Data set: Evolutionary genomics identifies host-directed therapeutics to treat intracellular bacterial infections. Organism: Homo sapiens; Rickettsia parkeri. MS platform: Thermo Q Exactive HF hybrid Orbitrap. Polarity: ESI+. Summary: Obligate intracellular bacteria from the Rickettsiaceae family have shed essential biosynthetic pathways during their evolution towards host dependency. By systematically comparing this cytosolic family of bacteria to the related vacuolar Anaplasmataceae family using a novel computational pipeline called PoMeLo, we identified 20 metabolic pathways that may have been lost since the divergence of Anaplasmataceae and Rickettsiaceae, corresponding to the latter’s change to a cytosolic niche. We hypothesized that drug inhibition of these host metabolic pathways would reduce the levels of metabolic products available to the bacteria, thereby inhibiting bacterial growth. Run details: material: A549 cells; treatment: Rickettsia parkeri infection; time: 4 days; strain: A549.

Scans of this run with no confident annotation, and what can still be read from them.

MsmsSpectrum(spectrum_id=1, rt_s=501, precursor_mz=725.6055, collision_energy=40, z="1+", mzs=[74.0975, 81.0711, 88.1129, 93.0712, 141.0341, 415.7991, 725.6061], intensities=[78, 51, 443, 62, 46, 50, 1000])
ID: Ion formula C45H82NaO5+; adduct and structure open. Another ion of the same compound would help confirm this.

MsmsSpectrum(spectrum_id=2, rt_s=501, precursor_mz=694.6349, collision_energy=40, z="1+", mzs=[55.0551, 57.0344, 57.0708, 59.0613, 67.0551, 69.0708, 71.0864, 81.0707, 83.0863, 93.0706, 95.0862, 97.1019, 102.1284, 109.1016, 121.1015, 311.2582, 313.2735, 339.2897, 395.3520, 421.3692, 423.3838, 659.5980], intensities=[831, 305, 616, 387, 661, 953, 325, 795, 680, 247, 744, 388, 468, 286, 227, 1000, 450, 757, 600, 257, 812, 939], assignment=["C4H7+", "C3H5O+", "C4H9+", "", "C5H7+", "C5H9+", "C5H11+", "C6H9+", "C6H11+", "C7H9+", "C7H11+", "C7H13+", "", "C8H13+", "C9H13+", "", "", "", "", "C27H49O3+", "", ""])
ID: Ion formula C43H84NO5+; adduct and structure open. (p = 0.99)

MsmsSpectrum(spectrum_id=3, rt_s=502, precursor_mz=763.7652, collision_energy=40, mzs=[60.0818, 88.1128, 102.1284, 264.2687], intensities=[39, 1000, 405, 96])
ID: By mass alone: 102.1284 C6H16N+, 88.1128 C5H14N+.

MsmsSpectrum(spectrum_id=4, rt_s=502, precursor_mz=777.7812, collision_energy=40, z="1+", mzs=[60.0817, 82.0659, 102.1284, 264.2690, 282.2800, 658.6498], intensities=[96, 69, 1000, 351, 33, 75], assignment=["C3H10N+", "C5H8N+", "C6H16N+", "", "", ""])
ID: Tentative composition C50H101N2O3+. (p = 0.61)

MsmsSpectrum(spectrum_id=5, rt_s=503, precursor_mz=830.6639, collision_energy=40, z="1+", mzs=[67.0551, 69.0707, 71.0864, 79.0550, 81.0707, 83.0863, 85.1019, 93.0706, 95.0862, 97.1018, 107.0860, 109.1017, 111.1174, 121.1016, 123.1174, 135.1170, 184.0736, 265.2518, 308.2951, 689.6451], intensities=[294, 313, 240, 81, 307, 194, 122, 102, 324, 120, 54, 141, 49, 79, 38, 58, 82, 36, 94, 1000], assignment=["C5H7+", "C5H9+", "C5H11+", "C6H7+", "C6H9+", "C6H11+", "C6H13+", "C7H9+", "C7H11+", "C7H13+", "C8H11+", "C8H13+", "C8H15+", "C9H13+", "", "C10H15+", "C5H15NO4P+", "", "", ""])
ID: Ion formula C47H93NO8P+; adduct and structure open. (p = 0.99)

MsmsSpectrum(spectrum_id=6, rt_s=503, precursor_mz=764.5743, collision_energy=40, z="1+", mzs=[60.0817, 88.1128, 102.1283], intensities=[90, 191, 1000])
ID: By mass alone: 102.1283 C6H16N+, 88.1128 C5H14N+, 60.0817 C3H10N+.

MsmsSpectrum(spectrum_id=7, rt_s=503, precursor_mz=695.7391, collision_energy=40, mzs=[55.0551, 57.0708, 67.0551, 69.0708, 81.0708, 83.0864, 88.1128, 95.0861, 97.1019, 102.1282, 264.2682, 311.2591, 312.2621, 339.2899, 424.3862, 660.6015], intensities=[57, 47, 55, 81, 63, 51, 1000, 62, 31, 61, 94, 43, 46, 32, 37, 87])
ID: Candidate ion formulas, none certain: C45H95N2O2+ (score 0.73, explains 52%). If C45H95N2O2+: peaks explained: 102.1282 C6H16N+, 95.0861 C7H11+, 88.1128 C5H14N+, 83.0864 C6H11+, 81.0708 C6H9+, 69.0708 C5H9+, 67.0551 C5H7+, 57.0708 C4H9+, 55.0551 C4H7+. The spectrum may be mixed.

MsmsSpectrum(spectrum_id=8, rt_s=503, precursor_mz=852.6455, collision_energy=40, z="1+", mzs=[67.0552, 69.0707, 71.0863, 79.0551, 81.0708, 83.0864, 85.1021, 93.0707, 95.0863, 97.1018, 102.1286, 107.0858, 109.1021, 120.9665, 121.1019, 164.0087, 184.0739, 301.7958, 689.6488, 711.6312, 809.6033, 852.6443], intensities=[167, 135, 157, 46, 139, 109, 51, 37, 158, 96, 73, 37, 72, 761, 54, 1000, 117, 53, 47, 173, 90, 187], assignment=["C5H7+", "C5H9+", "C5H11+", "C6H7+", "C6H9+", "C6H11+", "C6H13+", "", "C7H11+", "C7H13+", "C6H16N+", "", "C8H13+", "", "C9H13+", "C2H8NNaO4P+", "", "", "C45H85O4+", "C45H84NaO4+", "", "precursor"])
ID: Tentative composition C47H92NNaO8P+. (p = 0.75)

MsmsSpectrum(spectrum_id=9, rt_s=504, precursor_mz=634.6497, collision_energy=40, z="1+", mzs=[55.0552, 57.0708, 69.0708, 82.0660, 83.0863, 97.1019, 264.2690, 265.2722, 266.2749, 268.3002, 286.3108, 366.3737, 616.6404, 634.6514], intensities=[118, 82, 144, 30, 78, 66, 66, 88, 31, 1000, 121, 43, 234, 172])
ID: Ion formula C42H84NO2+; adduct and structure open.

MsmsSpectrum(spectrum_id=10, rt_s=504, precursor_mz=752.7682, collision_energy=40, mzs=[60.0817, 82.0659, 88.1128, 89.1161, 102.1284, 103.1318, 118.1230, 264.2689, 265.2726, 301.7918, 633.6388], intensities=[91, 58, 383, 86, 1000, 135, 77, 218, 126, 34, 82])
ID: By mass alone: 118.1230 C6H16NO+, 102.1284 C6H16N+, 88.1128 C5H14N+, 82.0659 C5H8N+, 60.0817 C3H10N+.

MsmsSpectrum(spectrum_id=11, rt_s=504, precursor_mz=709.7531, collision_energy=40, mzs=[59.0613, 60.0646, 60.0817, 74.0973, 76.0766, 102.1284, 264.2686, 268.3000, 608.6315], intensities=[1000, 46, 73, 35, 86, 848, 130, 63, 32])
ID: Candidate ion formulas, none certain: C46H97N2O2+ (score 0.12, explains 35%). By mass alone: 102.1284 C6H16N+, 76.0766 C3H10NO+.

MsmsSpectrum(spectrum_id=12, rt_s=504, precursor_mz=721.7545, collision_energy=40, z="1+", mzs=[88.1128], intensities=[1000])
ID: Candidate ion formulas, none certain: C47H97N2O2+ (score 0.88, explains 55%). By mass alone: 88.1128 C5H14N+.

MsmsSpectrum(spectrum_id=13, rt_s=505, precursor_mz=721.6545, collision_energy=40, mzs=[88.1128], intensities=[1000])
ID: Ion formula C45H86NO5+; adduct and structure open. Class: Glycerolipids. What was isolated is the M+1 isotope of that ion. (p = 0.91) The spectrum may be mixed.

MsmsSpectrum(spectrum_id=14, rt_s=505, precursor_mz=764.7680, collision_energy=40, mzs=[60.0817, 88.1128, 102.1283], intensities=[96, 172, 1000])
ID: By mass alone: 102.1283 C6H16N+, 88.1128 C5H14N+, 60.0817 C3H10N+. The spectrum may be mixed.

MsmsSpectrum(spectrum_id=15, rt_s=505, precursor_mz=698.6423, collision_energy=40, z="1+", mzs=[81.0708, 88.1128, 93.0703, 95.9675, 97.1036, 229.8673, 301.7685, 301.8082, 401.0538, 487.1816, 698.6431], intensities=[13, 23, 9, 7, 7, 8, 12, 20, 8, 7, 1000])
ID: Ion formula C44H85NNaO3+; adduct and structure open. Another ion of the same compound would help confirm this.

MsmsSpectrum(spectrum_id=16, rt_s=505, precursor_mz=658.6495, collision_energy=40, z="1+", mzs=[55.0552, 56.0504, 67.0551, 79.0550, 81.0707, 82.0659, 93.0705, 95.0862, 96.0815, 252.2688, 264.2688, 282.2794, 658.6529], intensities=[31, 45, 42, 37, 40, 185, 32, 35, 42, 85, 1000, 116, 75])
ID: Ion formula C44H84NO2+; adduct and structure open.

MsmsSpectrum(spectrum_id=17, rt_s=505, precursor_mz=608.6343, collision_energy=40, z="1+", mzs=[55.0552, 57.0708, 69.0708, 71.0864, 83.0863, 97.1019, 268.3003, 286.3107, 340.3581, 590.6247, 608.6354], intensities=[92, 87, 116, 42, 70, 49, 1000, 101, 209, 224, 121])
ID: Ion formula C40H82NO2+; adduct and structure open.

MsmsSpectrum(spectrum_id=18, rt_s=506, precursor_mz=695.7020, collision_energy=40, mzs=[55.0551, 57.0708, 67.0550, 69.0709, 81.0707, 82.0660, 83.0865, 88.1128, 95.0860, 102.1284, 264.2691, 265.2727, 282.2801, 632.6329, 633.6407, 660.6047], intensities=[32, 38, 41, 52, 45, 72, 33, 1000, 41, 66, 376, 63, 36, 53, 46, 35], assignment=["", "", "C5H7+", "C5H9+", "C6H9+", "C5H8N+", "", "C5H14N+", "C7H11+", "C6H16N+", "", "", "", "", "", ""])
ID: A weak lead: Cer 44:1;O2, C44H87NO3, [M+NH4]+. (p = 0.56) The spectrum may be mixed.

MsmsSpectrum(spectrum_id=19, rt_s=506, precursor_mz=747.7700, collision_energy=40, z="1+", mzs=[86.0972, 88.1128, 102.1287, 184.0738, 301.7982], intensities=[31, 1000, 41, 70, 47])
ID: Candidate ion formulas, none certain: C49H99N2O2+ (score 0.81, explains 56%). Top candidate: [M+H]+ of C49H98N2O2. If C49H99N2O2+: main product ions: 102.1287 C6H16N+, 88.1128 C5H14N+.

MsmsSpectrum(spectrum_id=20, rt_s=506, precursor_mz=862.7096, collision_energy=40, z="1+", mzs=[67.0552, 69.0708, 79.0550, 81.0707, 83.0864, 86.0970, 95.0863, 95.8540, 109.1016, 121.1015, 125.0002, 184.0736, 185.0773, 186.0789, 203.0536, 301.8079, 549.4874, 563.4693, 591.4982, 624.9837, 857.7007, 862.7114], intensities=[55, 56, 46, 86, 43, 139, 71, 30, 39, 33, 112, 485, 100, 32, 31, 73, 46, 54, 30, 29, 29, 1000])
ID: By mass alone: 121.1015 C9H13+, 109.1016 C8H13+, 95.0863 C7H11+, 86.0970 C5H12N+, 83.0864 C6H11+, 81.0707 C6H9+, 79.0550 C6H7+, 69.0708 C5H9+, 67.0552 C5H7+.

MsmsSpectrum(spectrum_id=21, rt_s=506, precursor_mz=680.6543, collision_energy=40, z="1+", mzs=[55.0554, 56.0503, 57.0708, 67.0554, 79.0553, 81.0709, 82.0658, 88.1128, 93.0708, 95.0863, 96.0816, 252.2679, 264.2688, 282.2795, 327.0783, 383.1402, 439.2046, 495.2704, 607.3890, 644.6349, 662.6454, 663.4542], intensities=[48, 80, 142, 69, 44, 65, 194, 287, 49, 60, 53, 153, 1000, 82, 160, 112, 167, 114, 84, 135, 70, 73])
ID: Ion formula C43H86NO4+; adduct and structure open. The spectrum may be mixed.

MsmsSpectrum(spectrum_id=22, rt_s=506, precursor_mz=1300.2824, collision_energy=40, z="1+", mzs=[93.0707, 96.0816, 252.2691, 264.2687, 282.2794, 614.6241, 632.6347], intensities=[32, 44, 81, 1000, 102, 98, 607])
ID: Tentative composition C84H167N2O6+. Another ion of the same compound would help confirm this.
